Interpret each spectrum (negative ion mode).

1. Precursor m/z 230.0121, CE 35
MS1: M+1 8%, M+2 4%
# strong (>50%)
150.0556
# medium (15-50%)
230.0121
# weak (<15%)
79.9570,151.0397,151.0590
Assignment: Likely Paracetamol sulfate, CC(=O)Nc1ccc(OS(=O)(=O)O)cc1 (C8H9NO5S, [M-H]-). Retention time: 4.0 min.
Peak assignments: 150.0556: C8H8NO2- (*Oc1ccc(NC(C)=O)cc1); 151.0397: C8H7O3- loss of HNO2S; 230.0121: C8H8NO5S- (precursor)
Candidates for C8H9NO5S [M-H]-, with the chance of each: Paracetamol sulfate, CC(=O)Nc1ccc(OS(=O)(=O)O)cc1 0.86; none of these 0.14

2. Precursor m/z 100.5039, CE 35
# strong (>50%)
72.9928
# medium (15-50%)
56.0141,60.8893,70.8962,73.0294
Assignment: No confident match or formula. Retention time: 4.0 min.

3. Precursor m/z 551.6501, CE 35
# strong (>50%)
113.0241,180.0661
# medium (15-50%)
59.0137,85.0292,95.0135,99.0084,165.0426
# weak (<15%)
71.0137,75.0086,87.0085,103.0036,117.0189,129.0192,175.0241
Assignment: By mass alone: 129.0192 C5H5O4-, 117.0189 C4H5O4-, 113.0241 C5H5O3-, 103.0036 C3H3O4-, 99.0084 C4H3O3-, 95.0135 C5H3O2-, 87.0085 C3H3O3-, 85.0292 C4H5O2-, 75.0086 C2H3O3-, 71.0137 C3H3O2-, 59.0137 C2H3O2-. Often a marker: 113.0241 (hexuronic acid or hexose fragment); isomers are possible. Retention time: 4.0 min.

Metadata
MS platform: Thermo Orbitrap Exploris 480
Run type: pooled QC
Sample: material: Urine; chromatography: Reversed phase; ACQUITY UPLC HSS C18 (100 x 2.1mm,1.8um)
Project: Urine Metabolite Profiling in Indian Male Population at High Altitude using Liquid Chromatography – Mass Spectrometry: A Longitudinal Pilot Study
